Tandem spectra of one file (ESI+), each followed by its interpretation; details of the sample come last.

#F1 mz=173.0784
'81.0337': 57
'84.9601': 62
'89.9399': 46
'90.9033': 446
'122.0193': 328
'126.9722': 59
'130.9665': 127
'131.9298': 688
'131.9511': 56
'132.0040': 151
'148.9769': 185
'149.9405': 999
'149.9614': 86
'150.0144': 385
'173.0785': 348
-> Tentative composition C6H14NaO4+. A better scan would help confirm this. Some main peaks are unassigned, so the spectrum may be mixed. RT = 9.3 min

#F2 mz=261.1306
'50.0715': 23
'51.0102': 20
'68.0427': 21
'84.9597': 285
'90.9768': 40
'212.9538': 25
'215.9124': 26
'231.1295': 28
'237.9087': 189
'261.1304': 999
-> Reads as inorganic or metal-containing ion. Estimated probability 0.80. RT = 9.2 min

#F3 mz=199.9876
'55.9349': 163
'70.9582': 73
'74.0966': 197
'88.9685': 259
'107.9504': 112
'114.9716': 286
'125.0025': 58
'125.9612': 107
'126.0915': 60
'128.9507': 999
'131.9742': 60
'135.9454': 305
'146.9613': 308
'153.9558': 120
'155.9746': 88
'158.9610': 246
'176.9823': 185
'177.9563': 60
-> Reads as inorganic or metal-containing ion. Estimated probability 0.80. RT = 9.4 min

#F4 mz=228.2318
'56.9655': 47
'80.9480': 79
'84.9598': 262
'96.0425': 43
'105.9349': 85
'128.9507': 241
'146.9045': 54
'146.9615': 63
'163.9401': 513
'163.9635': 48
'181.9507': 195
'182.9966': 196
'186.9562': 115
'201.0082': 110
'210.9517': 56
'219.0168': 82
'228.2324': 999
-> Reads as inorganic or metal-containing ion. A better scan would help confirm this. Estimated probability 0.78. RT = 9.4 min

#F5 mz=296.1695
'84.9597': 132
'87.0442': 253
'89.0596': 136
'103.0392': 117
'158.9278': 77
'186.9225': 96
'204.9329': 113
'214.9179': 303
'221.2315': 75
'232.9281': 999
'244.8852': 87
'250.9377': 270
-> Tentative composition C12H26NO7+. Some main peaks are unassigned, so the spectrum may be mixed. RT = 9.3 min

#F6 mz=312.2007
'64.9081': 44
'73.0286': 804 [C3H5O2+]
'78.0205': 48
'84.9599': 55
'89.0597': 999 [C4H9O2+]
'133.0861': 402 [C6H13O3+ loss of C7H17NO4]
'137.9675': 50
'162.8600': 48
'174.8997': 73
'177.1114': 66 [C8H17O4+ loss of C5H13NO3]
'192.9102': 82
'219.2039': 51
'220.9060': 60
'230.8903': 63
'248.9002': 499
'266.9109': 67
-> Likely formula C13H26O7 ([M+NH4]+, ion C13H30NO7+). Estimated probability 0.89. RT = 9.3 min.
Possible structures for C13H26O7 [M+NH4]+ (probability): 0.17 O=CCCOCCOCCOCCOCCOCCO (in silico); 0.06 OCCOCCOCCOCCOCCOCC1CO1; 0.77 none of these

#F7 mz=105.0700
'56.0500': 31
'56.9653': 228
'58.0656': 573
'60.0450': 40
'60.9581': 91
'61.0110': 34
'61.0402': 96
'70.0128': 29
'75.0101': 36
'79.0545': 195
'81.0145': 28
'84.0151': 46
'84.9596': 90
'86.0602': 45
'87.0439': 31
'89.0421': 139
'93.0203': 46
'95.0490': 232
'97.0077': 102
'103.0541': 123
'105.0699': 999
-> Composition C8H9+; not identified further. A better scan would help confirm this. RT = 9.2 min

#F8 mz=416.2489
'73.0287': 383 [C3H5O2+]
'87.0445': 51 [C4H7O2+]
'89.0597': 999 [C4H9O2+]
'105.8983': 45
'106.9415': 43
'133.0858': 442 [C6H13O3+]
'240.8263': 45
'371.2322': 56
-> Likely formula C17H34O10 ([M+NH4]+, ion C17H38NO10+). Estimated probability 0.90. RT = 9.3 min.
Possible structures for C17H34O10 [M+NH4]+ (probability): 0.21 O=COCCOCCOCCOCCOCCOCCOCCOCCO (in silico); 0.79 none of these

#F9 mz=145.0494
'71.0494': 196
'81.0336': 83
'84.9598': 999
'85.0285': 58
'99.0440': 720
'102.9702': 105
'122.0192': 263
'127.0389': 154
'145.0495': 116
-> Tentative composition C6H9O4+. Some main peaks are unassigned, so the spectrum may be mixed. RT = 9.2 min

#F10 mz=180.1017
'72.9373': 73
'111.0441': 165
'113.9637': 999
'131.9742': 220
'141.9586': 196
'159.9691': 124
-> Reads as inorganic or metal-containing ion. Estimated probability 0.80. RT = 9.4 min

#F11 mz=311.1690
'73.0287': 760 [C3H5O2+]
'89.0597': 999 [C4H9O2+]
'133.0858': 458 [C6H13O3+ loss of C7H14O5]
'239.1495': 84 [C10H23O6+ loss of C3H4O2]
-> [M+H]+ of C13H26O8; a weak lead is O=COCCOCCOCCOCCOCCOCCO or something close to it. Estimated probability 0.52. RT = 9.3 min.
Possible structures for C13H26O8 [M+H]+ (probability): 0.41 O=COCCOCCOCCOCCOCCOCCO; 0.03 O=C(O)CCOCCOCCOCCOCCOCCO; 0.56 none of these

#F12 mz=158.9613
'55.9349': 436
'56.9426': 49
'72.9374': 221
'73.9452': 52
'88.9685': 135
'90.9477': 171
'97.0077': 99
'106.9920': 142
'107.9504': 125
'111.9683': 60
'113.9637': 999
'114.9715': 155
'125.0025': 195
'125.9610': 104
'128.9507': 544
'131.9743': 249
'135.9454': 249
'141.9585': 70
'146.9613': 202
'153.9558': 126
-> Reads as inorganic or metal-containing ion. Estimated probability 0.80. RT = 9.4 min

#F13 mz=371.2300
'73.0287': 192 [C3H5O2+]
'87.0443': 54 [C4H7O2+]
'89.0597': 999 [C4H9O2+]
'133.0860': 463 [C6H13O3+]
'327.2005': 44 [C14H31O8+ loss of C2H4O]
-> [M+H]+ of C16H34O9; probably Octaethylene glycol, OCCOCCOCCOCCOCCOCCOCCOCCO or a near isomer. Estimated probability 0.77. RT = 9.2 min.
Possible structures for C16H34O9 [M+H]+ (probability): 0.33 Octaethylene glycol, OCCOCCOCCOCCOCCOCCOCCOCCO; 0.67 none of these

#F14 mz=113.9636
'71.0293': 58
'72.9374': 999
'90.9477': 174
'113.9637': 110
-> Reads as iron adduct ion (FeC2H4NO+). Estimated probability 0.97. RT = 9.2 min

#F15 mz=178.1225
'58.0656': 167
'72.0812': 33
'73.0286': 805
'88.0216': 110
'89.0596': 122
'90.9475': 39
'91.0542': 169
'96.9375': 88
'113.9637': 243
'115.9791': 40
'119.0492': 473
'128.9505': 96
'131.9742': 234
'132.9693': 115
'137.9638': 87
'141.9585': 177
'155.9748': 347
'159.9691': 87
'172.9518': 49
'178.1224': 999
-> Tentative composition C11H16NO+. Some main peaks are unassigned, so the spectrum may be mixed. RT = 9.2 min

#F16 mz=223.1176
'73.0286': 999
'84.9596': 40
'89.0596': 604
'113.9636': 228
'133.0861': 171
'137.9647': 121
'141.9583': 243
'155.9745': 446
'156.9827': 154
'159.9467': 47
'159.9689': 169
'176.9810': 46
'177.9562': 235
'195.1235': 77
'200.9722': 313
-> [M+H]+ of C9H18O6; a weak lead is 2-[2-[2-(2-hydroxyethoxy)ethoxy]ethoxy]ethyl formate, O=COCCOCCOCCOCCO or something close to it. Some main peaks are unassigned, so the spectrum may be mixed. RT = 9.4 min

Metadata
Acquired on: Q Exactive
Method: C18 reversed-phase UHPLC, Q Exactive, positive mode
Run type: blank
Project: EMP 500 Metabolomics
Repository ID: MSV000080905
